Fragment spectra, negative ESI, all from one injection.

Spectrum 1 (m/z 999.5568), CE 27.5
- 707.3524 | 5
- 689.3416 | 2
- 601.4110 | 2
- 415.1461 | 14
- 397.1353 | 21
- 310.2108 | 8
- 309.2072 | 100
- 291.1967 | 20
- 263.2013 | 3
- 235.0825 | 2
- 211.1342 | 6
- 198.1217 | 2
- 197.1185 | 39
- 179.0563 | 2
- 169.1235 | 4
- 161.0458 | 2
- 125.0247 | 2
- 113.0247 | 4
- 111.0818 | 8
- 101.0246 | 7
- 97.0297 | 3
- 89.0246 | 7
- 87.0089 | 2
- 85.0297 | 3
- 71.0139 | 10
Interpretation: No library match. No confident formula. Fragments with one fitting formula: 111.0818 C7H11O-, 101.0246 C4H5O3-, 89.0246 C3H5O3-, 71.0139 C3H3O2-.

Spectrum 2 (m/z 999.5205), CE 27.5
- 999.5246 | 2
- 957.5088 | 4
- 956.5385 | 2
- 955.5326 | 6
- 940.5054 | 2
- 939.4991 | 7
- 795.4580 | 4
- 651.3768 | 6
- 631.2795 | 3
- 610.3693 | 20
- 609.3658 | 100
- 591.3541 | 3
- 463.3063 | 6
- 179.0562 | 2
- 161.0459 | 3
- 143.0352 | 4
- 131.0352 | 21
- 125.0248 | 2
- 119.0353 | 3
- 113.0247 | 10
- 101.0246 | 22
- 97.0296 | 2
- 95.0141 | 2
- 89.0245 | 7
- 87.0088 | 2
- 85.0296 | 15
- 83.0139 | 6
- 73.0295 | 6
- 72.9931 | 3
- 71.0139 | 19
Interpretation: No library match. No confident formula. Fragments with one fitting formula: 131.0352 C5H7O4-, 113.0247 C5H5O3-, 101.0246 C4H5O3-, 89.0245 C3H5O3-, 85.0296 C4H5O2-, 83.0139 C4H3O2-, 73.0295 C3H5O2-, 71.0139 C3H3O2-.

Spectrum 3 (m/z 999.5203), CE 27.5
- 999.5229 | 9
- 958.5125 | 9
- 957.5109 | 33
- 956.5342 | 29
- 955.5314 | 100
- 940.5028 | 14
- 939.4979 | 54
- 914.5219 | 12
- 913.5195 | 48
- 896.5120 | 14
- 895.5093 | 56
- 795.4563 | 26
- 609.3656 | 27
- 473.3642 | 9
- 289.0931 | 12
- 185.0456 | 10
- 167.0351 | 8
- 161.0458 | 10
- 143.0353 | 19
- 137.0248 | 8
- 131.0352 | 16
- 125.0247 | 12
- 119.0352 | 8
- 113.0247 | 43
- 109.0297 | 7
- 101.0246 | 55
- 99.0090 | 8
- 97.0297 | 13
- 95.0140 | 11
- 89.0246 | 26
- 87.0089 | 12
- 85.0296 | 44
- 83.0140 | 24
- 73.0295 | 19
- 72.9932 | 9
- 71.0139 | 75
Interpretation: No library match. No confident formula. Neutral losses: C2H2O to 957.5109, CO2 to 955.5314. Fragments with one fitting formula: 161.0458 C6H9O5-, 143.0353 C6H7O4-, 131.0352 C5H7O4-, 125.0247 C6H5O3-, 119.0352 C4H7O4-, 113.0247 C5H5O3-, 109.0297 C6H5O2-, 101.0246 C4H5O3-, 99.0090 C4H3O3-, 97.0297 C5H5O2-, 95.0140 C5H3O2-, 89.0246 C3H5O3-, 87.0089 C3H3O3-, 85.0296 C4H5O2-, 83.0140 C4H3O2-, 73.0295 C3H5O2-, 72.9932 C2HO3-, 71.0139 C3H3O2-. Possible markers: 113.0247 (hexuronic acid or hexose fragment), 89.0246 (lactate).

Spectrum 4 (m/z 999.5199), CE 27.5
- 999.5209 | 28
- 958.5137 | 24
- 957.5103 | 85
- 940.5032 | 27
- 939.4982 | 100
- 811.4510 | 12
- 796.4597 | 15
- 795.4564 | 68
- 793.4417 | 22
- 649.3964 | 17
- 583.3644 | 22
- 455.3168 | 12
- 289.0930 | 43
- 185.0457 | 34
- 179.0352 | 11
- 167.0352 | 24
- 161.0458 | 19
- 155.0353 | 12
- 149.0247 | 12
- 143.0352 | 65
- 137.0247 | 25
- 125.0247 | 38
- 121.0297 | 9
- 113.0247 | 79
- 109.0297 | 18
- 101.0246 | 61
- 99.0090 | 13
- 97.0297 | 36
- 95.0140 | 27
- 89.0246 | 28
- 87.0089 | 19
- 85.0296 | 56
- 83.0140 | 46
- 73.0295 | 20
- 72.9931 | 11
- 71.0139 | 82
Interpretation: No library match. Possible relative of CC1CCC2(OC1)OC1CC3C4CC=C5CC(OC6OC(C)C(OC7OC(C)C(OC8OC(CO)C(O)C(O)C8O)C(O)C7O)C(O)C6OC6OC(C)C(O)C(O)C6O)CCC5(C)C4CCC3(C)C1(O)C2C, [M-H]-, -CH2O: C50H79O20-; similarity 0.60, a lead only. No confident formula. Neutral losses: C2H2O to 957.5103. Fragments with one fitting formula: 161.0458 C6H9O5-, 155.0353 C7H7O4-, 143.0352 C6H7O4-, 125.0247 C6H5O3-, 113.0247 C5H5O3-, 109.0297 C6H5O2-, 101.0246 C4H5O3-, 99.0090 C4H3O3-, 97.0297 C5H5O2-, 95.0140 C5H3O2-, 89.0246 C3H5O3-, 87.0089 C3H3O3-, 85.0296 C4H5O2-, 83.0140 C4H3O2-, 73.0295 C3H5O2-, 72.9931 C2HO3-, 71.0139 C3H3O2-. Possible markers: 161.0458 (hexose fragment), 113.0247 (hexuronic acid or hexose fragment), 89.0246 (lactate).

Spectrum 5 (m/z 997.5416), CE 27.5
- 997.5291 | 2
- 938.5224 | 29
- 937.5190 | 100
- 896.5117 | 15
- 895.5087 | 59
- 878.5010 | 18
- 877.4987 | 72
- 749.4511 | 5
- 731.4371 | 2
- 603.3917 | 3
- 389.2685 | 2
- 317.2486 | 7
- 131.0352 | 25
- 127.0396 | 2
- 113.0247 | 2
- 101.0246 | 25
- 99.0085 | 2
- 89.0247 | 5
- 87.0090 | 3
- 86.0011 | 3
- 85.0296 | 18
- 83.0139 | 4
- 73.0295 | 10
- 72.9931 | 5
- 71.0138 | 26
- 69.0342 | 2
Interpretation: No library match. No confident formula. Fragments with one fitting formula: 131.0352 C5H7O4-, 101.0246 C4H5O3-, 85.0296 C4H5O2-, 73.0295 C3H5O2-, 71.0138 C3H3O2-.

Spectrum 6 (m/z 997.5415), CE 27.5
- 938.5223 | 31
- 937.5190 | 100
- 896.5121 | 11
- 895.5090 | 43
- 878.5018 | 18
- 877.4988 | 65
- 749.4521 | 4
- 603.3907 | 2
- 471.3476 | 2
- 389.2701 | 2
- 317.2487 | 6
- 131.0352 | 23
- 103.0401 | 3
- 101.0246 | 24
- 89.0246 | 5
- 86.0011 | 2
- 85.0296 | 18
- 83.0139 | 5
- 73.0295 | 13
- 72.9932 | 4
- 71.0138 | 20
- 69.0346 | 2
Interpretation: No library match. No confident formula. Fragments with one fitting formula: 131.0352 C5H7O4-, 101.0246 C4H5O3-, 89.0246 C3H5O3-, 85.0296 C4H5O2-, 73.0295 C3H5O2-, 71.0138 C3H3O2-.

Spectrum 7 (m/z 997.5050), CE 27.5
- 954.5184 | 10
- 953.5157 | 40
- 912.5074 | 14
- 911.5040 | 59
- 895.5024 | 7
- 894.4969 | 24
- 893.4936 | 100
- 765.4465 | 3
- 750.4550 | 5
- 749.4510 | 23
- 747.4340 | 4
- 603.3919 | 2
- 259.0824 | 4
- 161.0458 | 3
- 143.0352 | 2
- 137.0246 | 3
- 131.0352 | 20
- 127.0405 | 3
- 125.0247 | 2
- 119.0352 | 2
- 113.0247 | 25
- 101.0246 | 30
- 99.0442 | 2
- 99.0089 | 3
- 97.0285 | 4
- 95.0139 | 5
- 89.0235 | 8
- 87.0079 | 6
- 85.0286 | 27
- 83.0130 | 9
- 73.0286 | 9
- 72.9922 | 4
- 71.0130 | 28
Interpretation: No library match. No confident formula. Neutral losses: CO2 to 953.5157. Fragments with one fitting formula: 131.0352 C5H7O4-, 113.0247 C5H5O3-, 101.0246 C4H5O3-. Possible markers: 113.0247 (hexuronic acid or hexose fragment).

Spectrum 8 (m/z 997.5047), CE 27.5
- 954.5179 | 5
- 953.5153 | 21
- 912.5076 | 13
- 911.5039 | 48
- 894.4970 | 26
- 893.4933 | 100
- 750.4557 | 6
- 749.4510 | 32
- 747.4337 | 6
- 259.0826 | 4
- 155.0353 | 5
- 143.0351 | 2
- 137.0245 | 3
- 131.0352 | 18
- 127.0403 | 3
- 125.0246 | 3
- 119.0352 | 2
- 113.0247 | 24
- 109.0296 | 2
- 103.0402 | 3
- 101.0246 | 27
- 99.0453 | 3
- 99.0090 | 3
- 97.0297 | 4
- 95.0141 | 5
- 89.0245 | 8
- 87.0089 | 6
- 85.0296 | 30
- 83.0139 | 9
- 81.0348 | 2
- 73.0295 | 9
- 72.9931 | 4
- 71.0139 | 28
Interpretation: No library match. No confident formula. Neutral losses: CO2 to 953.5153. Fragments with one fitting formula: 131.0352 C5H7O4-, 113.0247 C5H5O3-, 101.0246 C4H5O3-, 89.0245 C3H5O3-, 87.0089 C3H3O3-, 85.0296 C4H5O2-, 83.0139 C4H3O2-, 73.0295 C3H5O2-, 71.0139 C3H3O2-. Possible markers: 113.0247 (hexuronic acid or hexose fragment).

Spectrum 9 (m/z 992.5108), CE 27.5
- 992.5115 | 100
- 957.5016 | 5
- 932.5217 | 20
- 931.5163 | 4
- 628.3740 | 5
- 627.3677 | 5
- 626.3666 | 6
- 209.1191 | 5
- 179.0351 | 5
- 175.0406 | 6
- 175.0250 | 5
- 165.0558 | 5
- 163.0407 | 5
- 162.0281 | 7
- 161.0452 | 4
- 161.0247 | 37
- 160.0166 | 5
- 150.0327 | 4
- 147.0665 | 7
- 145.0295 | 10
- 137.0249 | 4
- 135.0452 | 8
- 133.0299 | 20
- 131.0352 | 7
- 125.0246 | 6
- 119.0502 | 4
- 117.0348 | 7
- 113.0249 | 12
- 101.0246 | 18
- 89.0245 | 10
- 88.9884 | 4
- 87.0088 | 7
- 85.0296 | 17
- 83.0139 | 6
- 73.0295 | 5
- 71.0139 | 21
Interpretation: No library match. No confident formula. Fragments with one fitting formula: 147.0665 C6H11O4-, 131.0352 C5H7O4-, 125.0246 C6H5O3-, 113.0249 C5H5O3-, 101.0246 C4H5O3-, 89.0245 C3H5O3-, 87.0088 C3H3O3-, 85.0296 C4H5O2-, 83.0139 C4H3O2-, 73.0295 C3H5O2-, 71.0139 C3H3O2-. Possible markers: 113.0249 (hexuronic acid or hexose fragment), 89.0245 (lactate).

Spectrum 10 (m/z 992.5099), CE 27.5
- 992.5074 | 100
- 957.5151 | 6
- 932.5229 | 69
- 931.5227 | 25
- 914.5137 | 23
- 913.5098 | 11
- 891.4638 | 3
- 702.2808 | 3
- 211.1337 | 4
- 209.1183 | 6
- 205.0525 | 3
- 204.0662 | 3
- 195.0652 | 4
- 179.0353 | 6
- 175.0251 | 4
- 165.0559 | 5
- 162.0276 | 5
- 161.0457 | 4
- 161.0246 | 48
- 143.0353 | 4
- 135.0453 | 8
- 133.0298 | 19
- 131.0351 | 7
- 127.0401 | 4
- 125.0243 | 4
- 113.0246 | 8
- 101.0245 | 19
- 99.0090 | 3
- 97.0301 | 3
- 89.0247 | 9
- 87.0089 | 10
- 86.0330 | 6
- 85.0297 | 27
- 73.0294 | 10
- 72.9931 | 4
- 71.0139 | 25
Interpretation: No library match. No confident formula. Fragments with one fitting formula: 161.0457 C6H9O5-, 143.0353 C6H7O4-, 131.0351 C5H7O4-, 127.0401 C6H7O3-, 125.0243 C6H5O3-, 113.0246 C5H5O3-, 101.0245 C4H5O3-, 89.0247 C3H5O3-, 87.0089 C3H3O3-, 85.0297 C4H5O2-, 73.0294 C3H5O2-, 72.9931 C2HO3-, 71.0139 C3H3O2-.

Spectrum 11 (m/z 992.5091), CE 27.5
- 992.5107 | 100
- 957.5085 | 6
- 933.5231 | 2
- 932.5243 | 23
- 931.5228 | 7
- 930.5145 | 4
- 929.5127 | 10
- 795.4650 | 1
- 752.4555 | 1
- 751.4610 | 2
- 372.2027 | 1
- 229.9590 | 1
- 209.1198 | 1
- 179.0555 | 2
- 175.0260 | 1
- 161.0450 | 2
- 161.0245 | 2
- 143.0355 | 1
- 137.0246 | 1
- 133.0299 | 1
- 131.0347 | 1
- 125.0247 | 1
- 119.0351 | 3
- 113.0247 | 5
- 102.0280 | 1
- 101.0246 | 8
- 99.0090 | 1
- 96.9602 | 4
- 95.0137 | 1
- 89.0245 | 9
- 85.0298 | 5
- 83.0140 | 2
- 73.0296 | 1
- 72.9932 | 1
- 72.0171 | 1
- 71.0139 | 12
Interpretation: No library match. No confident formula. Fragments with one fitting formula: 125.0247 C6H5O3-, 119.0351 C4H7O4-, 113.0247 C5H5O3-, 101.0246 C4H5O3-, 89.0245 C3H5O3-, 85.0298 C4H5O2-, 83.0140 C4H3O2-, 71.0139 C3H3O2-. Possible markers: 113.0247 (hexuronic acid or hexose fragment), 89.0245 (lactate).

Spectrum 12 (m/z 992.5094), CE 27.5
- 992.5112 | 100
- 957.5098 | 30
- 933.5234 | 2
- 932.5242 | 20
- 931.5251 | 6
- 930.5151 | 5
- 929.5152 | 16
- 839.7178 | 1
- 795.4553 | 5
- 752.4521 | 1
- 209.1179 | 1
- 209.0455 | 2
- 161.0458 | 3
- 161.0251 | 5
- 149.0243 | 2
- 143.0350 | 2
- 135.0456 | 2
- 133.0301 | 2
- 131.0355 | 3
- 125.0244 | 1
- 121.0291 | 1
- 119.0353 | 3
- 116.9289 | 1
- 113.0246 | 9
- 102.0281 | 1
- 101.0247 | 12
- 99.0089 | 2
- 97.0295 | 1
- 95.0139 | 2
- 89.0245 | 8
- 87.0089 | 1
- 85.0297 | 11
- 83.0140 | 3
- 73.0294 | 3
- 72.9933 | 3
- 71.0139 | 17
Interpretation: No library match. No confident formula. Fragments with one fitting formula: 161.0458 C6H9O5-, 149.0243 C8H5O3-, 143.0350 C6H7O4-, 131.0355 C5H7O4-, 119.0353 C4H7O4-, 113.0246 C5H5O3-, 101.0247 C4H5O3-, 99.0089 C4H3O3-, 95.0139 C5H3O2-, 89.0245 C3H5O3-, 85.0297 C4H5O2-, 83.0140 C4H3O2-, 73.0294 C3H5O2-, 72.9933 C2HO3-, 71.0139 C3H3O2-. Possible markers: 113.0246 (hexuronic acid or hexose fragment), 89.0245 (lactate).

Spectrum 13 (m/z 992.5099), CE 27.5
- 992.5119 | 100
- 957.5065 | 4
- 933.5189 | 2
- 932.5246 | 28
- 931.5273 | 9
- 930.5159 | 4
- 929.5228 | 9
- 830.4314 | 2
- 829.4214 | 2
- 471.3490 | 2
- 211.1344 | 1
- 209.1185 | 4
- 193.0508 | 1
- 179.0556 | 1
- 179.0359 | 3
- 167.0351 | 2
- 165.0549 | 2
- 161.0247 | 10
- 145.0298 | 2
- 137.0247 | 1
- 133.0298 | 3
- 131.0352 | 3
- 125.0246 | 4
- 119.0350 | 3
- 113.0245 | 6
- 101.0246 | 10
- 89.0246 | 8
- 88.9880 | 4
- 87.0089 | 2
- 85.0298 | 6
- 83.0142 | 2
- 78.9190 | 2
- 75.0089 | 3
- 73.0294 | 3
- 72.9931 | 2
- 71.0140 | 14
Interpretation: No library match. No confident formula. Fragments with one fitting formula: 131.0352 C5H7O4-, 125.0246 C6H5O3-, 119.0350 C4H7O4-, 113.0245 C5H5O3-, 101.0246 C4H5O3-, 89.0246 C3H5O3-, 87.0089 C3H3O3-, 85.0298 C4H5O2-, 83.0142 C4H3O2-, 75.0089 C2H3O3-, 73.0294 C3H5O2-, 72.9931 C2HO3-, 71.0140 C3H3O2-. Possible markers: 113.0245 (hexuronic acid or hexose fragment), 89.0246 (lactate).

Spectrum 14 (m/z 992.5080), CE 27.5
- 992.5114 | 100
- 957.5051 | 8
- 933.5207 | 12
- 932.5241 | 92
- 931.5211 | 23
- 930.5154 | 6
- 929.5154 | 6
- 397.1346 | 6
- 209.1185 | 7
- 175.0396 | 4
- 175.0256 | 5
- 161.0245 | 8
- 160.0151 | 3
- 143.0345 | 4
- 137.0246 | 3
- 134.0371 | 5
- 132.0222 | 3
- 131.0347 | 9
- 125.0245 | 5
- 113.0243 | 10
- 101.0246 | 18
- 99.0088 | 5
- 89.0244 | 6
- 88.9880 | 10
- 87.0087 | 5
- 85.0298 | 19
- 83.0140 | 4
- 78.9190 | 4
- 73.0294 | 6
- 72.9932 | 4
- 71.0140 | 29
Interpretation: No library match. No confident formula. Fragments with one fitting formula: 125.0245 C6H5O3-, 113.0243 C5H5O3-, 101.0246 C4H5O3-, 99.0088 C4H3O3-, 89.0244 C3H5O3-, 87.0087 C3H3O3-, 85.0298 C4H5O2-, 73.0294 C3H5O2-, 71.0140 C3H3O2-.

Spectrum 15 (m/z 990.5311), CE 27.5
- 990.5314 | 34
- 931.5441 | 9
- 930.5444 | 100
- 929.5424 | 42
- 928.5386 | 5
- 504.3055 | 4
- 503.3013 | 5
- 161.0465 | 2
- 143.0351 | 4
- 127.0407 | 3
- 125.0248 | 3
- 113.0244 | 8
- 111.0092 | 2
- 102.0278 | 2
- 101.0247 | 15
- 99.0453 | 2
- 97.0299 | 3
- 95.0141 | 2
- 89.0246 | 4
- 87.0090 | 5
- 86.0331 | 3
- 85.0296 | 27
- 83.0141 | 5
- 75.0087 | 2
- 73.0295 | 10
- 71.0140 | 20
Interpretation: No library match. No confident formula. Fragments with one fitting formula: 113.0244 C5H5O3-, 101.0247 C4H5O3-, 85.0296 C4H5O2-, 73.0295 C3H5O2-, 71.0140 C3H3O2-.

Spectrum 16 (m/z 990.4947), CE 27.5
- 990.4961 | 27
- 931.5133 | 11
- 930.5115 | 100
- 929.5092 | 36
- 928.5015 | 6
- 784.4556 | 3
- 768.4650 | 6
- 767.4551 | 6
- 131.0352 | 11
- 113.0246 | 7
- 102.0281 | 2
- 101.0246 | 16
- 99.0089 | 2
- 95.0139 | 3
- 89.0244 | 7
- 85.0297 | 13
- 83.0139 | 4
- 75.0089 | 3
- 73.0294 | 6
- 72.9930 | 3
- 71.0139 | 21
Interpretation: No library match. No confident formula. Fragments with one fitting formula: 131.0352 C5H7O4-, 113.0246 C5H5O3-, 101.0246 C4H5O3-, 89.0244 C3H5O3-, 85.0297 C4H5O2-, 73.0294 C3H5O2-, 71.0139 C3H3O2-.

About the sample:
Source given for the study: Ziziphus jujuba
Mass spectrometer: Q Exactive
Study: Reference metabolome of Ziziphus jujuba, several tissues, redundant spectra removed
